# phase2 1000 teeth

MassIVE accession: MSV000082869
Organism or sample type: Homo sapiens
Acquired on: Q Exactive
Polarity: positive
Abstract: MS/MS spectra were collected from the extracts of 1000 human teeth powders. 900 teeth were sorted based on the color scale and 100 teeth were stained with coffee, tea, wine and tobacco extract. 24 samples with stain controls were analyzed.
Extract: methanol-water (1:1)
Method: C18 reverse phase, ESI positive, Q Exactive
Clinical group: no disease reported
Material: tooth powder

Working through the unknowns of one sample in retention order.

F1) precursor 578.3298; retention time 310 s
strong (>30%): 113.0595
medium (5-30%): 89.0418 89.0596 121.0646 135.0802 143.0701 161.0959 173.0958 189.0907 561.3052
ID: Likely formula C31H44O9 ([M+NH4]+, ion C31H48NO9+). Confidence 0.87.
Assigned peaks: 113.0595 = C6H9O2+; 121.0646 = C8H9O+; 135.0802 = C9H11O+; 143.0701 = C7H11O3+; 161.0959 = C11H13O+; 173.0958 = C12H13O+; 189.0907 = C12H13O2+; 561.3052 = C31H45O9+ loss of NH3

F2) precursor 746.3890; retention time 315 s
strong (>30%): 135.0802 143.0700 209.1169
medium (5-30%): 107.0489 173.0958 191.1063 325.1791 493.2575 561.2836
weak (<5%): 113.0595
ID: By mass alone: 143.0700 C7H11O3+, 135.0802 C9H11O+, 107.0489 C7H7O+. Formula candidates: C43H56NO10+, score 0.47.

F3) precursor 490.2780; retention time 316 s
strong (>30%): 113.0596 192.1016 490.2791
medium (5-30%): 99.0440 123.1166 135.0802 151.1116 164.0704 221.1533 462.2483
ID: Best ion formula, uncertain: C27H40NO7+. Confidence 0.79.
Assigned peaks: 99.0440 = C5H7O2+; 113.0596 = C6H9O2+; 123.1166 = C9H15+; 135.0802 = C9H11O+; 151.1116 = C10H15O+; 164.0704 = C9H10NO2+; 192.1016 = C11H14NO2+; 221.1533 = C14H21O2+; 462.2483 = C25H36NO7+ loss of C2H4; 490.2791 = C27H40NO7+ precursor

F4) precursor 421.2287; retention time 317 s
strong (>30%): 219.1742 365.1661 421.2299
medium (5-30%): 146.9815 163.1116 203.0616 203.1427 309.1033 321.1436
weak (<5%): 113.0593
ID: Ion formula C27H34O2P+; adduct and structure open.

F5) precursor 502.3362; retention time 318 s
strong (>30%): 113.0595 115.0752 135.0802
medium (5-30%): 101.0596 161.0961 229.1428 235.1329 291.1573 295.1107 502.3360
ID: Formula candidates: C26H48NO8+, score 0.70. Under C26H48NO8+: fragments: 235.1329 C14H19O3+, 229.1428 C12H21O4+, 161.0961 C11H13O+, 135.0802 C9H11O+, 115.0752 C6H11O2+, 113.0595 C6H9O2+, 101.0596 C5H9O2+.

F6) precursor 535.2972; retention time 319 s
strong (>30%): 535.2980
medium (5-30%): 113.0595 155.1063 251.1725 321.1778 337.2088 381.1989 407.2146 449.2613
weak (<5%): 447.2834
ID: Best ion formula, uncertain: C26H44N2NaO8+. This ion alone may not settle the call. Confidence 0.68.
Assigned peaks: 113.0595 = C6H9O2+; 155.1063 = C9H15O2+; 251.1725 = C12H24N2NaO2+; 321.1778 = C15H26N2NaO4+; 337.2088 = C16H30N2NaO4+; 381.1989 = C17H30N2NaO6+; 407.2146 = C19H32N2NaO6+; 449.2613 = C22H38N2NaO6+ loss of C4H6O2; 535.2980 = C26H44N2NaO8+ precursor

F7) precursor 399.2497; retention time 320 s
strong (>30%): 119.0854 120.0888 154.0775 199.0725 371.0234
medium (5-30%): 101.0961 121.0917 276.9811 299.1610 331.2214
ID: Best ion formula, uncertain: C18H40O7P+.

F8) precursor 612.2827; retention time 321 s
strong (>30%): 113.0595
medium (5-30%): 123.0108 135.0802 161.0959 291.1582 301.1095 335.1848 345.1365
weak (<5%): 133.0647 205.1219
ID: Best ion formula, uncertain: C30H46NO10S+. Confidence 0.54.
Assigned peaks: 113.0595 = C6H9O2+; 123.0108 = C3H7O3S+; 135.0802 = C9H11O+; 161.0959 = C11H13O+; 291.1582 = C17H23O4+; 301.1095 = C14H21O5S+; 335.1848 = C19H27O5+; 345.1365 = C16H25O6S+

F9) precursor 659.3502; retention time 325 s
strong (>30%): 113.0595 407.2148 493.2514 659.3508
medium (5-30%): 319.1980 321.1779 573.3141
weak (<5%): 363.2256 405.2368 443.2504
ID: Likely formula C33H52N2O10 ([M+Na]+, ion C33H52N2NaO10+). Confidence 0.87.
Assigned peaks: 113.0595 = C6H9O2+; 319.1980 = C16H28N2NaO3+; 321.1779 = C15H26N2NaO4+; 363.2256 = C18H32N2NaO4+; 407.2148 = C19H32N2NaO6+; 443.2504 = C23H36N2NaO5+; 493.2514 = C23H38N2NaO8+; 573.3141 = C29H46N2NaO8+ loss of C4H6O2; 659.3508 = C33H52N2NaO10+ precursor

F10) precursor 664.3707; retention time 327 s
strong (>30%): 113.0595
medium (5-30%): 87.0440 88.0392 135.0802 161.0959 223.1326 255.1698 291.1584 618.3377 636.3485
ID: Best ion formula, uncertain: C35H54NO11+. This ion alone may not settle the call. Confidence 0.64.
Assigned peaks: 87.0440 = C4H7O2+; 88.0392 = C3H6NO2+; 113.0595 = C6H9O2+; 135.0802 = C9H11O+; 161.0959 = C11H13O+; 223.1326 = C13H19O3+; 291.1584 = C17H23O4+; 618.3377 = C34H50O10+•; 636.3485 = C34H52O11+•

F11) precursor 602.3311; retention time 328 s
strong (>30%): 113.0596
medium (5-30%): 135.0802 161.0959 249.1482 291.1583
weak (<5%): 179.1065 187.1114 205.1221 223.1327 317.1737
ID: Tentatively C=C(C)C(=O)OCCOCCOCCOc1ccc(C(C)(C)c2ccc(OCCOCCOC(=O)C(=C)C)cc2)cc1 (C33H44O9, [M+NH4]+). Confidence 0.68.
Assigned peaks: 113.0596 = C6H9O2+; 135.0802 = C9H11O+; 161.0959 = C11H13O+; 205.1221 = C13H17O2+; 249.1482 = C15H21O3+; 291.1583 = C17H23O4+
Chance of each structure for C33H44O9 [M+NH4]+: C=C(C)C(=O)OCCOCCOCCOc1ccc(C(C)(C)c2ccc(OCCOCCOC(=O)C(=C)C)cc2)cc1: 68%; not listed: 32%

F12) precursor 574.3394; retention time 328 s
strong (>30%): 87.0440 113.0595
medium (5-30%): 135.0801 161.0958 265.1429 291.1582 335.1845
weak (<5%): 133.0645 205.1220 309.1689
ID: Formula candidates: C29H52NO8S+, score 0.85. Top candidate: [M+H]+ of C29H51NO8S. Under C29H52NO8S+: assigned ions: 335.1845 C19H27O5+, 291.1582 C17H23O4+, 265.1429 C15H21O4+, 161.0958 C11H13O+, 135.0801 C9H11O+, 113.0595 C6H9O2+, 87.0440 C4H7O2+.

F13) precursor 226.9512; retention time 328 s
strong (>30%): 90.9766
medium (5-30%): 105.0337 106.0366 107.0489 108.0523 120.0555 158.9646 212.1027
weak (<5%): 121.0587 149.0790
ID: Probably not a sample metabolite as such: salt cluster ion, C3HO4F3Na3+. A better scan would help confirm this. Confidence 0.95.

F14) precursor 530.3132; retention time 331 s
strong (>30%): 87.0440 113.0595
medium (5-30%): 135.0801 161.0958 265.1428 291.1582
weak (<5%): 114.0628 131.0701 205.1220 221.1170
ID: Formula candidates: C27H48NO7S+, score 0.84. Top candidate: [M+H]+ of C27H47NO7S. Under C27H48NO7S+: main product ions: 291.1582 C17H23O4+, 265.1428 C15H21O4+, 221.1170 C13H17O3+, 161.0958 C11H13O+, 135.0801 C9H11O+, 131.0701 C6H11O3+, 113.0595 C6H9O2+, 87.0440 C4H7O2+.

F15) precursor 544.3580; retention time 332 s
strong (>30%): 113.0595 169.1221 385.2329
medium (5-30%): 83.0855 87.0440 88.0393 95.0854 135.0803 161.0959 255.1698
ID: Best ion formula, uncertain: C27H50N3O8+. Confidence 0.53.
Assigned peaks: 83.0855 = C6H11+; 87.0440 = C4H7O2+; 88.0393 = C3H6NO2+; 95.0854 = C7H11+; 113.0595 = C6H9O2+; 135.0803 = C9H11O+; 161.0959 = C11H13O+; 169.1221 = C10H17O2+; 255.1698 = C13H23N2O3+; 385.2329 = C19H33N2O6+

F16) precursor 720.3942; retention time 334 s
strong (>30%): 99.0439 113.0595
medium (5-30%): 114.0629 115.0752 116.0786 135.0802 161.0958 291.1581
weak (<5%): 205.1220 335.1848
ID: Best ion formula, uncertain: C38H58NO12+. Confidence 0.51.
Assigned peaks: 99.0439 = C5H7O2+; 113.0595 = C6H9O2+; 115.0752 = C6H11O2+; 135.0802 = C9H11O+; 161.0958 = C11H13O+; 205.1220 = C13H17O2+; 291.1581 = C17H23O4+; 335.1848 = C19H27O5+

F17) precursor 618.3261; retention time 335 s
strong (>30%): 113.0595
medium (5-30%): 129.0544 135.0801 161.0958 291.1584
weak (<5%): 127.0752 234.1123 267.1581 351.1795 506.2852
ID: [M+NH4]+ of C33H44O10; a weak lead is C=C(C)C(=O)OCCOCC(O)COc1ccc(C(C)(C)c2ccc(OCC(O)COCCOC(=O)C(=C)C)cc2)cc1 or something close to it. Confidence 0.52.
Assigned peaks: 113.0595 = C6H9O2+; 129.0544 = C6H9O3+; 135.0801 = C9H11O+; 161.0958 = C11H13O+; 234.1123 = C13H16NO3+; 291.1584 = C17H23O4+

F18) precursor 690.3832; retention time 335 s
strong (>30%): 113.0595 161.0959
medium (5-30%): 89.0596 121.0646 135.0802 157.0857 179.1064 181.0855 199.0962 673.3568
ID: Best ion formula, uncertain: C37H56NO11+. Confidence 0.75.
Assigned peaks: 113.0595 = C6H9O2+; 121.0646 = C8H9O+; 135.0802 = C9H11O+; 157.0857 = C8H13O3+; 161.0959 = C11H13O+; 179.1064 = C11H15O2+; 181.0855 = C10H13O3+; 199.0962 = C10H15O4+; 673.3568 = C37H53O11+ loss of NH3

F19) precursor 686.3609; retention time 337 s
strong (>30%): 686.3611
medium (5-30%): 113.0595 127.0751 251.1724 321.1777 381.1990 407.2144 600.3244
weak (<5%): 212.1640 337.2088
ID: By mass alone: 127.0751 C7H11O2+, 113.0595 C6H9O2+.

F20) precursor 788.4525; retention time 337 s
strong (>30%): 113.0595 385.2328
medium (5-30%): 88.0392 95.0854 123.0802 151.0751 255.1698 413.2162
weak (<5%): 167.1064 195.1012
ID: By mass alone: 123.0802 C8H11O+, 113.0595 C6H9O2+, 95.0854 C7H11+, 88.0392 C3H6NO2+.

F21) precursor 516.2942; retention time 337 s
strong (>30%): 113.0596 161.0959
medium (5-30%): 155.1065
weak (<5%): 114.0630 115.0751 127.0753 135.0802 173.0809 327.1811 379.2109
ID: Best ion formula, uncertain: C29H42NO7+. This ion alone may not settle the call. Confidence 0.63.
Assigned peaks: 113.0596 = C6H9O2+; 155.1065 = C9H15O2+; 161.0959 = C11H13O+

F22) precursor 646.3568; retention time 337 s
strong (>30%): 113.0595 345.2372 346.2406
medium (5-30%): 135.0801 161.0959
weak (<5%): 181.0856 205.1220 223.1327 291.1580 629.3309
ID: Best ion formula, uncertain: C35H52NO10+. A better scan would help confirm this.

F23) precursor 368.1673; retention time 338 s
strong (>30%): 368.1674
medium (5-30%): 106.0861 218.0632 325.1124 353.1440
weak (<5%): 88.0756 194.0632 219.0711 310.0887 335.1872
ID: Likely formula C22H25NO2S ([M+H]+, ion C22H26NO2S+). Confidence 0.79.
Assigned peaks: 88.0756 = C4H10NO+; 106.0861 = C4H12NO2+; 194.0632 = C10H12NOS+; 218.0632 = C12H12NOS+; 219.0711 = C12H13NOS+•; 310.0887 = C18H16NO2S+ loss of C4H10; 325.1124 = C19H19NO2S+•; 335.1872 = C22H25NO2+•; 353.1440 = C21H23NO2S+•; 368.1674 = C22H26NO2S+ precursor

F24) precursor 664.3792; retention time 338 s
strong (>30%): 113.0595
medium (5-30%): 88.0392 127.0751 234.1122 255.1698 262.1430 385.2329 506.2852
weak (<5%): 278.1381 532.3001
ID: By mass alone: 127.0751 C7H11O2+, 113.0595 C6H9O2+, 88.0392 C3H6NO2+. Formula candidates: C34H54N3O10+, score 0.36.

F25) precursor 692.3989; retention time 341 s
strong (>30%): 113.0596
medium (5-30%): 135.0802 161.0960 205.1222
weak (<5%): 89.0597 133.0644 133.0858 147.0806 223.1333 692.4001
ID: Best ion formula, uncertain: C37H58NO11+. This ion alone may not settle the call. Confidence 0.90.
Assigned peaks: 113.0596 = C6H9O2+; 135.0802 = C9H11O+; 161.0960 = C11H13O+; 205.1222 = C13H17O2+; 692.4001 = C37H58NO11+ precursor

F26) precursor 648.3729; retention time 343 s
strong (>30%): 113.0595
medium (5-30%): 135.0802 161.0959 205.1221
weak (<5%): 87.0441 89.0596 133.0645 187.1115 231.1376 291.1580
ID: Likely formula C35H50O10 ([M+NH4]+, ion C35H54NO10+). Confidence 0.77.
Assigned peaks: 113.0595 = C6H9O2+; 135.0802 = C9H11O+; 161.0959 = C11H13O+; 205.1221 = C13H17O2+

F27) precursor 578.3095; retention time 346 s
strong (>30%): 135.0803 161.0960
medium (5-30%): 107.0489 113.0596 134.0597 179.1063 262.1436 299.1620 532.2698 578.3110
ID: Formula candidates: C34H44NO7+, score 0.59. Under C34H44NO7+: main product ions: 532.2698 C32H38NO6+, 262.1436 C15H20NO3+, 179.1063 C11H15O2+, 161.0960 C11H13O+, 135.0803 C9H11O+, 134.0597 C8H8NO+, 113.0596 C6H9O2+, 107.0489 C7H7O+.

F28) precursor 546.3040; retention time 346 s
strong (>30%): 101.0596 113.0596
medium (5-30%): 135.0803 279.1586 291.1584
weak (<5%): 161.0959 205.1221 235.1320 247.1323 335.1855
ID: Best ion formula, uncertain: C30H44NO8+. This ion alone may not settle the call. Confidence 0.61.
Assigned peaks: 101.0596 = C5H9O2+; 113.0596 = C6H9O2+; 135.0803 = C9H11O+; 161.0959 = C11H13O+; 279.1586 = C16H23O4+; 291.1584 = C17H23O4+

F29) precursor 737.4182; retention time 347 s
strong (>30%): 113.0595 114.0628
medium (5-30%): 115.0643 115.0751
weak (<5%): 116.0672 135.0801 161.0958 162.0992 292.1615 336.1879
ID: By mass alone: 115.0751 C6H11O2+, 113.0595 C6H9O2+.

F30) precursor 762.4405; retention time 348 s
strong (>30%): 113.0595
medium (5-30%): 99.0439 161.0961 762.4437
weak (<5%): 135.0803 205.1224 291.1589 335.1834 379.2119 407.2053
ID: By mass alone: 113.0595 C6H9O2+, 99.0439 C5H7O2+.

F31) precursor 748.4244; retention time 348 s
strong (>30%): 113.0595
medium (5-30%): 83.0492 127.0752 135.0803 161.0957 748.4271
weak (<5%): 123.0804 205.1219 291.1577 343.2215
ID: Formula candidates: C40H62NO12+, score 0.52. Under C40H62NO12+: assigned ions: 205.1219 C13H17O2+, 161.0957 C11H13O+, 135.0803 C9H11O+, 127.0752 C7H11O2+, 113.0595 C6H9O2+, 83.0492 C5H7O+.

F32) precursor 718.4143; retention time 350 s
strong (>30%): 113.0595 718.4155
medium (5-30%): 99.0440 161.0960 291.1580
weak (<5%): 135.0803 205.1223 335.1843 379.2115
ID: Best ion formula, uncertain: C39H60NO11+. Confidence 0.51.
Assigned peaks: 99.0440 = C5H7O2+; 113.0595 = C6H9O2+; 161.0960 = C11H13O+; 291.1580 = C17H23O4+; 335.1843 = C19H27O5+; 718.4155 = C39H60NO11+ precursor

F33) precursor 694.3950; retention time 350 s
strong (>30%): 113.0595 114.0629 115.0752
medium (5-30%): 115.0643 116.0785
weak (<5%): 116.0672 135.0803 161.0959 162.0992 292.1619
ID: By mass alone: 115.0752 C6H11O2+, 113.0595 C6H9O2+.

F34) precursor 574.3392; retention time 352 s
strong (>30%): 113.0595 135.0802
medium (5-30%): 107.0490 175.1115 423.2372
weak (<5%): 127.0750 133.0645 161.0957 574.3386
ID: Formula candidates: C29H52NO8S+, score 0.86. Top candidate: [M+H]+ of C29H51NO8S. Under C29H52NO8S+: assigned ions: 423.2372 C23H35O7+, 175.1115 C12H15O+, 135.0802 C9H11O+, 113.0595 C6H9O2+, 107.0490 C7H7O+.
